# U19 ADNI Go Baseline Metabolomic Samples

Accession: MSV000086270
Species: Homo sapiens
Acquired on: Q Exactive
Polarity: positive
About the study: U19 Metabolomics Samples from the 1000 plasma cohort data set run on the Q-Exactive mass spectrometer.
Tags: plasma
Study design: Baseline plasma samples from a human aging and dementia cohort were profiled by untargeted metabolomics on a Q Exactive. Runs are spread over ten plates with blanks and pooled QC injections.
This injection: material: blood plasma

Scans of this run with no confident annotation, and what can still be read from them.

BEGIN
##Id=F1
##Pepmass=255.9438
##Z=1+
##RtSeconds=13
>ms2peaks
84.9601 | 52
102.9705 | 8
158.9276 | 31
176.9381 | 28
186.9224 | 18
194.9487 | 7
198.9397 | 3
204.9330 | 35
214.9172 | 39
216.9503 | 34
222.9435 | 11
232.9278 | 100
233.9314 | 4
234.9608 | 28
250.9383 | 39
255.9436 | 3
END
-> Likely inorganic or metal-containing ion. Confidence 0.80.

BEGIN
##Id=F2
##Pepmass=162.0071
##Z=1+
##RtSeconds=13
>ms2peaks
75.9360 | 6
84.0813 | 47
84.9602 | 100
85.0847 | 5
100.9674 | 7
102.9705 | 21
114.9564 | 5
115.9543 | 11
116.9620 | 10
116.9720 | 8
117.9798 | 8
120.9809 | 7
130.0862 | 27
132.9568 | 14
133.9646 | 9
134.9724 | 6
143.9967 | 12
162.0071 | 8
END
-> Likely inorganic or metal-containing ion. Confidence 0.80.

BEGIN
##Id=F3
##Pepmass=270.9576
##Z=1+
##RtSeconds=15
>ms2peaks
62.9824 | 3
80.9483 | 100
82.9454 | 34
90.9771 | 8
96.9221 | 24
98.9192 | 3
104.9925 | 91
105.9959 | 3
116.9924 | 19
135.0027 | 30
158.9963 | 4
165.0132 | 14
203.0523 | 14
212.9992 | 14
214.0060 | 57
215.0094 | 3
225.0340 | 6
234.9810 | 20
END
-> Likely inorganic or metal-containing ion. A better scan would help confirm this. Confidence 0.78.

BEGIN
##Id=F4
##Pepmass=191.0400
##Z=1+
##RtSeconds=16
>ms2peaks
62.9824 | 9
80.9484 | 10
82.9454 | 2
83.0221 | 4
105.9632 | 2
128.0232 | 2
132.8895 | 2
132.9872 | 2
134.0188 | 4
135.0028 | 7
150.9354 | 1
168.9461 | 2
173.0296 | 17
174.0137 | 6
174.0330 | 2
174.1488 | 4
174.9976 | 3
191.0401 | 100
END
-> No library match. No confident formula. Precursor loses NH3 to 174.0137, H2O to 173.0296.

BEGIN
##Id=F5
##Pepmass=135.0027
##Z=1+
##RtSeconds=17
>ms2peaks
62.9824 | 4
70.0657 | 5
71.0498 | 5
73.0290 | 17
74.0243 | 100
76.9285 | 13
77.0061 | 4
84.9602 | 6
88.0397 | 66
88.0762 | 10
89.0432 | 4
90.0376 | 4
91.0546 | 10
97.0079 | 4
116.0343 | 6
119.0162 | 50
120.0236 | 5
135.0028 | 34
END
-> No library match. No confident formula.

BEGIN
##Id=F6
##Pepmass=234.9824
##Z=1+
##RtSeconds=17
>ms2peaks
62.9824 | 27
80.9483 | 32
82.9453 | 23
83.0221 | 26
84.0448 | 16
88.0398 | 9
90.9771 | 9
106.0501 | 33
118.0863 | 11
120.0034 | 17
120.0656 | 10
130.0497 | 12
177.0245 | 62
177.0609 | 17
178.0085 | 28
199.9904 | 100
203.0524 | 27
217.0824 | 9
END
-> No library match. No confident formula.

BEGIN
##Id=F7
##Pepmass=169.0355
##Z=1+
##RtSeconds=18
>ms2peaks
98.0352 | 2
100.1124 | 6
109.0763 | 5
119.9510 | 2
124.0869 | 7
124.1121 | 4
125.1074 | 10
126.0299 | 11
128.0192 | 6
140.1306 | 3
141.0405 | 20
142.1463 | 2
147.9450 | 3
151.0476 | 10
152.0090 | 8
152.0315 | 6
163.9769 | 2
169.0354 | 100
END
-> [M+H]+ of C5H4N4O3, probably Uric acid, O=c1[nH]c(=O)c2[nH]c(O)nc2[nH]1.

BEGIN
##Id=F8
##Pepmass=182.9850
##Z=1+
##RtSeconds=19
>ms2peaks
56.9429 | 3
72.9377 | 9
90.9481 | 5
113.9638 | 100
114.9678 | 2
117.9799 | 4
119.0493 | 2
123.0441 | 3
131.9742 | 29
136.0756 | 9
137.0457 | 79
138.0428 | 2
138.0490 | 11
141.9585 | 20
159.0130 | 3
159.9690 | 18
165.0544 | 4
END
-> Likely inorganic or metal-containing ion. Confidence 0.80.

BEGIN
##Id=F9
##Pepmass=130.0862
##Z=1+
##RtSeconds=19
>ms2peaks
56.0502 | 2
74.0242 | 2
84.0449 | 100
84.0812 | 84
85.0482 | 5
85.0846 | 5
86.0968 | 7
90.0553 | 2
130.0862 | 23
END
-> [M+H]+ of C6H11NO2; best candidate, uncertain: Pipecolic acid, O=C(O)C1CCCCN1. Class: Carboxylic acids and derivatives. Confidence 0.69.
Annotated peaks: 130.0862: C6H12NO2+ precursor; 86.0968: C5H12N+; 84.0812: C5H10N+; 84.0449: C4H6NO+
Candidates for C6H11NO2 [M+H]+, with the chance of each: 0.69 Pipecolic acid, O=C(O)C1CCCCN1; 0.31 other

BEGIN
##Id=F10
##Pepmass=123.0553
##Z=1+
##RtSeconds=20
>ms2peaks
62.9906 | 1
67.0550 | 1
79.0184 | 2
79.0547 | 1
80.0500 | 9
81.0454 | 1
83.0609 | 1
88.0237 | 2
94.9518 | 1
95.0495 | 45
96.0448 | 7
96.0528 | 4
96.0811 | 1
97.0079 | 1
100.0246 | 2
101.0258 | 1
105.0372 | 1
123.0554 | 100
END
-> Composition C6H7N2O+; not identified further.

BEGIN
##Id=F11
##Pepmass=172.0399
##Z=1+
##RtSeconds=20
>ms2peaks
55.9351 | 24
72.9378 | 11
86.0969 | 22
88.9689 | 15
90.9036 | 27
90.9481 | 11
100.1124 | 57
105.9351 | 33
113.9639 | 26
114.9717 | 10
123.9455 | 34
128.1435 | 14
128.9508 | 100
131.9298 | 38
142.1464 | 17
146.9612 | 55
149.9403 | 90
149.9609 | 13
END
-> Composition C5H11NNaO2S+; not identified further. This ion alone may not settle the call. Much of the strong signal is not assigned to this ion.

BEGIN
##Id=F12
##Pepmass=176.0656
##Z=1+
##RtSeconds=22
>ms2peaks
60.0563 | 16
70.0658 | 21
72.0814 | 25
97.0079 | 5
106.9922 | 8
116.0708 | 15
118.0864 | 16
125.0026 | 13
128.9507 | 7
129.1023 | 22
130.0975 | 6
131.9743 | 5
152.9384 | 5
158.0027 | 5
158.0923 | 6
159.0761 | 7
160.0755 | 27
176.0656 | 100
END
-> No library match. No confident formula.

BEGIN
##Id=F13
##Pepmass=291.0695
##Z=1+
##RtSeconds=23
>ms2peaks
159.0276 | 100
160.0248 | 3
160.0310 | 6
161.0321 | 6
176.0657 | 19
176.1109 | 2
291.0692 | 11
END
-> [M+Na]+ of C10H12N4O5, probably Inosine, O=c1nc[nH]c2c1ncn2C1OC(CO)C(O)C1O. Class: Purine nucleosides. Confidence 0.81.
Annotated peaks: 291.0692: C10H12N4NaO5+ precursor; 159.0276: C5H4N4NaO+
Candidates for C10H12N4O5 [M+Na]+, with the chance of each: 0.81 Inosine, O=c1nc[nH]c2c1ncn2C1OC(CO)C(O)C1O; 0.03 Allopurinol riboside, OCC1OC(n2ncc3c(O)ncnc32)C(O)C1O; 0.16 other

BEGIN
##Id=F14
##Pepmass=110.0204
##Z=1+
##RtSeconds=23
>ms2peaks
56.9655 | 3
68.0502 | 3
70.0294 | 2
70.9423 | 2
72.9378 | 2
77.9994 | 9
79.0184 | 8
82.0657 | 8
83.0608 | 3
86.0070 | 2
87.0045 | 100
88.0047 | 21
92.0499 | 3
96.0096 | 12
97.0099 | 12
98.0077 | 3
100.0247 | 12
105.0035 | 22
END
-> Likely magnesium adduct ion: MgC2H4N3O+. Confidence 0.91.

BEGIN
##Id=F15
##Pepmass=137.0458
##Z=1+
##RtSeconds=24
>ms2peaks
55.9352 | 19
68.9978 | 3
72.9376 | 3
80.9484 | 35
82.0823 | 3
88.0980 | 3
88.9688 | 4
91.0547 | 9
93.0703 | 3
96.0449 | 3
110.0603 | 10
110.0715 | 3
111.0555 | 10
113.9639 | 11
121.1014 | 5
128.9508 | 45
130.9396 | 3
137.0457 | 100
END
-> Composition C5H5N4O+; not identified further. A better scan would help confirm this. Much of the strong signal is not assigned to this ion.

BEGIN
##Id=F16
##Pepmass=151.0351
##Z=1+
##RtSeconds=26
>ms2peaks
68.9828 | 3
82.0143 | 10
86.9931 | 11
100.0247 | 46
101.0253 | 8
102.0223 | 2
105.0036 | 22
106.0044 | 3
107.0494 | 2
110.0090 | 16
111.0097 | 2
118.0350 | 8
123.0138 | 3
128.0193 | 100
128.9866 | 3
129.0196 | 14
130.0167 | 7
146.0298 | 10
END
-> Likely magnesium adduct ion: MgC5H7N2O2+. Confidence 0.79.

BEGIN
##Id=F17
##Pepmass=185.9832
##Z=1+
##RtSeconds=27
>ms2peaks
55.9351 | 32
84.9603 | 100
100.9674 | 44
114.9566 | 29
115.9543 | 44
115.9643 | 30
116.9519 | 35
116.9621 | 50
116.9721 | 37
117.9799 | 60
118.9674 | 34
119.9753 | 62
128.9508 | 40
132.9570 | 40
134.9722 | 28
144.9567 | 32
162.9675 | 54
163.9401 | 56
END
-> Likely inorganic or metal-containing ion. Confidence 0.80.

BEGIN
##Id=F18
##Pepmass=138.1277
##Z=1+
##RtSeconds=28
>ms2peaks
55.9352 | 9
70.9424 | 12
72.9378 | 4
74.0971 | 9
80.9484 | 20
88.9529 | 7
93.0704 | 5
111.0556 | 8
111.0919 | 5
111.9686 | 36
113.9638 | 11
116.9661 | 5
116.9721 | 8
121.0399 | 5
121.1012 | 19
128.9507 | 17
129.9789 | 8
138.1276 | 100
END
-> Composition C9H16N+; not identified further.

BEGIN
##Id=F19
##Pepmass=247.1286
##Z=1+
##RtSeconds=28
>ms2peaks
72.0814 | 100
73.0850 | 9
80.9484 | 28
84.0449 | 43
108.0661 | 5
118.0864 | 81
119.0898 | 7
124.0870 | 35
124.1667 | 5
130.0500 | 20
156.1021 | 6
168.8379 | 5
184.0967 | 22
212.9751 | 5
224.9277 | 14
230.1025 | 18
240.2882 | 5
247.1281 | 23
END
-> [M+H]+ of C10H18N2O5; best candidate, uncertain: gamma-glutamylvaline, CC(C)C(NC(=O)CCC(N)C(=O)O)C(=O)O. Class: Carboxylic acids and derivatives. Confidence 0.68.
Annotated peaks: 247.1281: C10H19N2O5+ precursor; 230.1025: C10H16NO5+; 184.0967: C9H14NO3+; 156.1021: C8H14NO2+; 130.0500: C5H8NO3+; 118.0864: C5H12NO2+; 108.0661: C3H10NO3+; 84.0449: C4H6NO+; 72.0814: C4H10N+
Candidates for C10H18N2O5 [M+H]+, with the chance of each: 0.68 gamma-glutamylvaline, CC(C)C(NC(=O)CCC(N)C(=O)O)C(=O)O; 0.04 2-amino-5-[[(1S)-1-carboxybutyl]amino]-5-oxopentanoic acid, CCCC(NC(=O)CCC(N)C(=O)O)C(=O)O; 0.28 other

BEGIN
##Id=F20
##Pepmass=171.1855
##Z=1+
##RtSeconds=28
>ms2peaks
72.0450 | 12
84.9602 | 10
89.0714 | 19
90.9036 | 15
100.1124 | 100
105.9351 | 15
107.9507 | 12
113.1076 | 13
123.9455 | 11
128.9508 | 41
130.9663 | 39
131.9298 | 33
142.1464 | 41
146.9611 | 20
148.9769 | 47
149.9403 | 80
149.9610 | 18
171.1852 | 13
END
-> Ion C10H23N2+, likely [M+H]+ of C10H22N2; structure open. Much of the strong signal is not assigned to this ion.

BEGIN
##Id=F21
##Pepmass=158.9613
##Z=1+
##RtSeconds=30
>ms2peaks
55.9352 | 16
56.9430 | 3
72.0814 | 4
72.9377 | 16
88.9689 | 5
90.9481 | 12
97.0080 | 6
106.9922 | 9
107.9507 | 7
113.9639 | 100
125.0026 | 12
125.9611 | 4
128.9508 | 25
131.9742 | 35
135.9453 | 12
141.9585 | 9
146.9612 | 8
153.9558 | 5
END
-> Likely inorganic or metal-containing ion. Confidence 0.80.

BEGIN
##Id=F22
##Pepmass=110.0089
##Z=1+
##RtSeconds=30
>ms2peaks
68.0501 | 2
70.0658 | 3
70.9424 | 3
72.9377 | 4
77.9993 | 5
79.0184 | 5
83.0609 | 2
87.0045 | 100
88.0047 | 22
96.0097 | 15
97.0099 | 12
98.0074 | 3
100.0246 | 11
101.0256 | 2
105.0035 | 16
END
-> Likely magnesium adduct ion: MgC3H4NO2+. Confidence 0.94.

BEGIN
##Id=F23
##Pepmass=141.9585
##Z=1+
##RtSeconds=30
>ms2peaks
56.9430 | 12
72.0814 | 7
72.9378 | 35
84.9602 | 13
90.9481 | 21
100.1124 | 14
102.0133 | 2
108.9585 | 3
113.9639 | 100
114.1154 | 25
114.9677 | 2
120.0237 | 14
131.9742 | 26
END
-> Likely inorganic or metal-containing ion. Confidence 0.80.

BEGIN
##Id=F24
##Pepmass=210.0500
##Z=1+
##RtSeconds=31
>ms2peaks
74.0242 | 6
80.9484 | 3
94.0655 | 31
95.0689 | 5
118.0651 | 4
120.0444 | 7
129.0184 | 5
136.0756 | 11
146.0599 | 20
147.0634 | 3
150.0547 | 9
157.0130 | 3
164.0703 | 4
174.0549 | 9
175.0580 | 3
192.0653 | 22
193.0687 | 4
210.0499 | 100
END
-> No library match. No confident formula. By mass alone: 129.0184 C5H5O4+.

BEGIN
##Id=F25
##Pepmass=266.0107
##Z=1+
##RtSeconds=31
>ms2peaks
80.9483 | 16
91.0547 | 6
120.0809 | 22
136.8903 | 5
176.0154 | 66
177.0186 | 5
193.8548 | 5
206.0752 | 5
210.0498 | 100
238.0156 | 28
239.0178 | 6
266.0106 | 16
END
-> Likely iron adduct ion: FeC10H12NO4+. A better scan would help confirm this. Confidence 0.72.
